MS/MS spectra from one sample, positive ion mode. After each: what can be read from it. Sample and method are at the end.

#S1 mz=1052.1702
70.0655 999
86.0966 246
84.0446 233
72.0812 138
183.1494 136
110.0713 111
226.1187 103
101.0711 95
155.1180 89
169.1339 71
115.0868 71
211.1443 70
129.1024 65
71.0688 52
By mass alone: 169.1339 C9H17N2O+, 155.1180 C8H15N2O+, 129.1024 C6H13N2O+, 115.0868 C5H11N2O+, 110.0713 C5H8N3+, 101.0711 C4H9N2O+, 86.0966 C5H12N+, 84.0446 C4H6NO+, 72.0812 C4H10N+, 70.0655 C4H8N+. Often a marker: 86.0966 (leucine or isoleucine immonium), 84.0446 (glutamate or glutamine fragment), 70.0655 (proline immonium); isomers are possible. RT 267 s.

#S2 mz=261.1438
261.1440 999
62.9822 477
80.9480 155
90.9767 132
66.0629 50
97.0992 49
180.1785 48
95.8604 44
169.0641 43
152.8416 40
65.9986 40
Likely inorganic or metal-containing ion. Estimated probability 0.80. RT 278 s.

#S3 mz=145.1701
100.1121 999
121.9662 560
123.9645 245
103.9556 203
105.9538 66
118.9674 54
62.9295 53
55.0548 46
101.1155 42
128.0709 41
C8H21N2+; most likely C8H20N2 as [M+H]+. No structure assigned. Much of the strong signal is not assigned to this ion. RT 321 s.

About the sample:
Organism or sample type: Homo sapiens
Mass spectrometer: Q Exactive
Material: human milk
